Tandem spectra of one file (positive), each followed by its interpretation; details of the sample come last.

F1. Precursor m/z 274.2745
57.0703 7 C4H9+
69.8860 6
72.0525 6
88.0758 8 C4H10NO+
106.0861 12 C4H12NO2+
109.9460 7
126.1366 7
217.0022 7
256.2624 10 C16H34NO+
274.2741 100 precursor
Interpretation: [M+H]+ of C16H35NO2; a weak lead is Lauryldiethanolamine, CCCCCCCCCCCCN(CCO)CCO or something close to it. Class: Organonitrogen compounds. (p = 0.55). RT = 365 s.
Possible structures (probability): Lauryldiethanolamine, CCCCCCCCCCCCN(CCO)CCO as [M+H]+ 0.55; Palmitic acid, CCCCCCCCCCCCCCCC(=O)O as [M+NH4]+ 0.22; something else 0.23

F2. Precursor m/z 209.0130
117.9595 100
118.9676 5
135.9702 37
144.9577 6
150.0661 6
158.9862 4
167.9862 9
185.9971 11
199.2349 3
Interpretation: Likely inorganic or metal-containing ion. (p = 0.80). RT = 367 s

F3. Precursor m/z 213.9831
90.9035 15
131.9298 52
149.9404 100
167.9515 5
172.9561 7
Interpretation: Likely inorganic or metal-containing ion. (p = 0.80). RT = 369 s

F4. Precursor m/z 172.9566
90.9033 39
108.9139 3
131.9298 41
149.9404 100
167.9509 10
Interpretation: Likely inorganic or metal-containing ion. (p = 0.80). RT = 370 s

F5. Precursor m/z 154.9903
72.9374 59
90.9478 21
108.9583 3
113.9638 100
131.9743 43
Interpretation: Likely inorganic or metal-containing ion. (p = 0.80). RT = 371 s

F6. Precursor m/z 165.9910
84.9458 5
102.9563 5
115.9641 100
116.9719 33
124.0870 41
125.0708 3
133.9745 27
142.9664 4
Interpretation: Likely inorganic or metal-containing ion. (p = 0.80). RT = 377 s

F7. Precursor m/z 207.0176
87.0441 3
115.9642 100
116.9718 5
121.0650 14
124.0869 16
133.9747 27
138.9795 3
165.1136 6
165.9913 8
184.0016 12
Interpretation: Likely inorganic or metal-containing ion. This scan alone may not settle the call. (p = 0.74). RT = 380 s

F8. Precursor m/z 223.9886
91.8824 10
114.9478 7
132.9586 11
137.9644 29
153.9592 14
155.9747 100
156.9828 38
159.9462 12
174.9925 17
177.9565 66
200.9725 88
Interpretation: Likely inorganic or metal-containing ion. (p = 0.80). RT = 381 s

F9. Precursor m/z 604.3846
87.0442 39 C4H7O2+
121.0649 16 C8H9O+
163.0753 11 C10H11O2+
177.1275 100 C12H17O+
207.1018 53 C12H15O3+
219.1382 5 C14H19O2+
263.1644 61 C16H23O3+
Interpretation: Likely Cc1cc(CCC(=O)OCCOCCOCCOC(=O)CCc2cc(C)c(O)c(C(C)(C)C)c2)cc(C(C)(C)C)c1O (C34H50O8, [M+NH4]+). Class: Benzene and substituted derivatives. (p = 0.85). RT = 382 s.
Possible structures for C34H50O8 [M+NH4]+ (probability): Cc1cc(CCC(=O)OCCOCCOCCOC(=O)CCc2cc(C)c(O)c(C(C)(C)C)c2)cc(C(C)(C)C)c1O 0.85; something else 0.15

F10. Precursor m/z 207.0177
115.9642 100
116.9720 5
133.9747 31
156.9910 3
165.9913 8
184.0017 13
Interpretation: Likely inorganic or metal-containing ion. This scan alone may not settle the call. (p = 0.76). RT = 410 s

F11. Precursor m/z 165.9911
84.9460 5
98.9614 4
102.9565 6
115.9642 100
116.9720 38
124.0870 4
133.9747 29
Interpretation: Likely inorganic or metal-containing ion. (p = 0.80). RT = 411 s

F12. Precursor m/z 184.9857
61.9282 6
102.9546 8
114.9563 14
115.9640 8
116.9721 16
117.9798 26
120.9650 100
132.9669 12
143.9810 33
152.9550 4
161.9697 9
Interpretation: Likely inorganic or metal-containing ion. This scan alone may not settle the call. (p = 0.78). RT = 418 s

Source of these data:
MS platform: Q Exactive
Study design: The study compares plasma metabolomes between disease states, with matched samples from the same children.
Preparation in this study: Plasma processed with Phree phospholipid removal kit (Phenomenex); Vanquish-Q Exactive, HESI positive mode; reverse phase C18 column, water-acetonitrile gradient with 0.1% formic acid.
Material: standard mix of compounds
Method: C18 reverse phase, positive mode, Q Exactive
Run type: standard
Extract: methanol-water 1:1
Project: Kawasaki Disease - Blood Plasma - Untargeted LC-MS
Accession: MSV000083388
